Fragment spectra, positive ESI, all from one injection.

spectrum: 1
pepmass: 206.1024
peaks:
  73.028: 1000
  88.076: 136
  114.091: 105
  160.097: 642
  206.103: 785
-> Likely formula C8H15NO5 ([M+H]+, ion C8H16NO5+). Class: Carboxylic acids and derivatives. It comes off at 22.3 min. CE 30.
Ranked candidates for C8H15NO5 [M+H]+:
  0.12 O=COCCN(CCO)CCOC=O (in silico)
  0.88 something else
Peaks:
  73.028 C3H5O2+
  88.076 C4H10NO+
  114.091 C6H12NO+ loss of C2H4O4
  160.097 C7H14NO3+ loss of CH2O2
  206.103 precursor

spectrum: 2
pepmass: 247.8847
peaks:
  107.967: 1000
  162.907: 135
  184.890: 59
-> Likely inorganic or metal-containing ion. A better scan would help confirm this. It comes off at 22.2 min. CE 30.

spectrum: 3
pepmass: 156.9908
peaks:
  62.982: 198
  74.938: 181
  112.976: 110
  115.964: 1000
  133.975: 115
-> Likely inorganic or metal-containing ion. It comes off at 22.2 min. CE 30.

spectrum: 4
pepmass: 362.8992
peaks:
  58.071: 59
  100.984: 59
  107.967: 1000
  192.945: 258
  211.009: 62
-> Likely inorganic or metal-containing ion. It comes off at 22.3 min. CE 30.

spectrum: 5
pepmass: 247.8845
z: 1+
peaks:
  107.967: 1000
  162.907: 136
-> Likely inorganic or metal-containing ion. A better scan would help confirm this. It comes off at 22.3 min. CE 30.

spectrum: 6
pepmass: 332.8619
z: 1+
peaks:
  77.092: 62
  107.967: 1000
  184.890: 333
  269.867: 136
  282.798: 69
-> Likely inorganic or metal-containing ion. It comes off at 22.2 min. CE 30.

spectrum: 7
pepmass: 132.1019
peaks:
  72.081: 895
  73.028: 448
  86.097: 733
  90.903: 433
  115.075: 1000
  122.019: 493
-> Likely formula C6H13NO2 ([M+H]+, ion C6H14NO2+). It comes off at 22.2 min. CE 30.
Ranked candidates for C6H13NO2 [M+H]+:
  0.12 3-Aminocaproic acid, CCCC(N)CC(=O)O
  0.05 6-amino-1-hydroxyhexan-3-one, NCCCC(=O)CCO
  0.05 ethyl-4-aminobutyrate, CCOC(=O)CCCN
  0.78 something else
Peaks:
  72.081 C4H10N+ loss of C2H4O2
  73.028 C3H5O2+ loss of C3H9N
  86.097 C5H12N+ loss of CH2O2
  115.075 C6H11O2+ loss of NH3

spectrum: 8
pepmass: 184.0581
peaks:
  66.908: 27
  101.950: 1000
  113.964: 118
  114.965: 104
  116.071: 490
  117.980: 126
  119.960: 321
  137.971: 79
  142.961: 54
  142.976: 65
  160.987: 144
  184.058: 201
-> Likely inorganic or metal-containing ion. It comes off at 22.3 min. CE 30.

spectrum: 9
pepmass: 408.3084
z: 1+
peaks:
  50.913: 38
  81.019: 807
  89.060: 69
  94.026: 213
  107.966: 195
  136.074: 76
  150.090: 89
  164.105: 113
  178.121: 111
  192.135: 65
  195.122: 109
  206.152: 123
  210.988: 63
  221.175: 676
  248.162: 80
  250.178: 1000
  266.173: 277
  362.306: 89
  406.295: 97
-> Ranked ion formulas (unconfirmed): C22H43NNaO4+ (score 0.69, explains 73%). The first would be C22H43NO4 as [M+Na]+. Assuming C22H43NNaO4+: peaks explained: 266.173 C13H25NNaO3+, 250.178 C13H25NNaO2+, 248.162 C13H23NNaO2+, 221.175 C11H25O4+, 206.152 C11H21NNaO+, 192.135 C10H19NNaO+, 178.121 C9H17NNaO+, 164.105 C8H15NNaO+, 150.090 C7H13NNaO+, 136.074 C6H11NNaO+, 94.026 C3H5NNaO+, 81.019 CH5O4+. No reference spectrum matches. It comes off at 22.3 min. CE 30.

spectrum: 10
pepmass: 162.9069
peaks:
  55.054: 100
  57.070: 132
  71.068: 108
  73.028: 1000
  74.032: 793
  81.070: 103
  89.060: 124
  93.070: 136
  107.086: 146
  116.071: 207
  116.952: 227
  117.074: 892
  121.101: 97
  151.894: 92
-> No confident formula. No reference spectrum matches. The spectrum may be mixed. It comes off at 22.2 min. CE 30.

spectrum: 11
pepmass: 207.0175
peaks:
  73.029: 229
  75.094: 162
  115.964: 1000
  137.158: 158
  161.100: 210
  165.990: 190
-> Likely inorganic or metal-containing ion. A better scan would help confirm this. It comes off at 22.2 min. CE 30.

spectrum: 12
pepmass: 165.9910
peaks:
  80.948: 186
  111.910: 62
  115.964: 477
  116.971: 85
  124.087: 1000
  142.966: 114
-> Likely inorganic or metal-containing ion. It comes off at 22.2 min. CE 30.

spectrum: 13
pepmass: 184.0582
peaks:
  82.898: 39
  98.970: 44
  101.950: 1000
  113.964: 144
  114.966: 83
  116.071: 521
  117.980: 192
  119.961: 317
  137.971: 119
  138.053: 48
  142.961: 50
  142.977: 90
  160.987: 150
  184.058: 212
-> Likely inorganic or metal-containing ion. It comes off at 22.2 min. CE 30.

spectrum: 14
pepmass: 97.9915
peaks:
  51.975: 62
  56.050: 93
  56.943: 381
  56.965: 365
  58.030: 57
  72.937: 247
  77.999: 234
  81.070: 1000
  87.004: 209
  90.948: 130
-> No confident formula. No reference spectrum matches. The spectrum may be mixed. It comes off at 22.2 min. CE 30.

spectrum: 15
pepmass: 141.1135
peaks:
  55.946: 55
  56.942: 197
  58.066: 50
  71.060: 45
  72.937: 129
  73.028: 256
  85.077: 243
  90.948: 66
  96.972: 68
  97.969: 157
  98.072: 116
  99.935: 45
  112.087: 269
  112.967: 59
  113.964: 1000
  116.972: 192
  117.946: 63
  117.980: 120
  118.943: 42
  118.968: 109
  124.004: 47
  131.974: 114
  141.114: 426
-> Composition C6H13N4+; not identified further. Much of the strong signal is not assigned to this ion. The spectrum may be mixed. It comes off at 22.2 min. CE 30.

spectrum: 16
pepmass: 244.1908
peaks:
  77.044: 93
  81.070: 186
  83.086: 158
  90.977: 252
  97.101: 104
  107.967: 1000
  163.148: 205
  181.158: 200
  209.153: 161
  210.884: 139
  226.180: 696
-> Likely formula C13H25NO3 ([M+H]+, ion C13H26NO3+). It comes off at 22.2 min. CE 30.
Ranked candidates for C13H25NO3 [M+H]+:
  0.12 13-amino-13-oxotridecanoic acid, NC(=O)CCCCCCCCCCCC(=O)O (in silico)
  0.88 something else
Peaks:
  81.070 C6H9+
  83.086 C6H11+
  97.101 C7H13+
  163.148 C12H19+ loss of CH7NO3
  181.158 C12H21O+ loss of CH5NO2
  209.153 C13H21O2+ loss of H2O + NH3
  226.180 C13H24NO2+ loss of H2O

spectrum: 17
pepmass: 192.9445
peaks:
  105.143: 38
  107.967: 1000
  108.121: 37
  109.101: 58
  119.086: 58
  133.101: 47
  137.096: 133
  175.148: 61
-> No confident formula. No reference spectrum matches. It comes off at 22.2 min. CE 30.

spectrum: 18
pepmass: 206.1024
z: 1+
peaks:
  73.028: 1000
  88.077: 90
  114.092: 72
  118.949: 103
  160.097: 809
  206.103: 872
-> Likely formula C8H15NO5 ([M+H]+, ion C8H16NO5+). Class: Carboxylic acids and derivatives. It comes off at 22.2 min. CE 30.
Ranked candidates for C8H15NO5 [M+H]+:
  0.12 O=COCCN(CCO)CCOC=O (in silico)
  0.88 something else
Peaks:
  73.028 C3H5O2+
  88.077 C4H10NO+
  114.092 C6H12NO+ loss of C2H4O4
  160.097 C7H14NO3+ loss of CH2O2
  206.103 precursor

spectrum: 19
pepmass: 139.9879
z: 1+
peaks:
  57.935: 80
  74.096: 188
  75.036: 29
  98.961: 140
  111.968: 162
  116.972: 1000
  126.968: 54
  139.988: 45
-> Likely inorganic or metal-containing ion. It comes off at 22.3 min. CE 30.

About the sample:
Mass spectrometer: Thermo Q Exactive Orbitrap
This injection: run type: pooled QC; chromatography: Reversed phase; Thermo Hypersil GOLD aQ (100 x 2.1mm,1.9um); material: Feces
Study: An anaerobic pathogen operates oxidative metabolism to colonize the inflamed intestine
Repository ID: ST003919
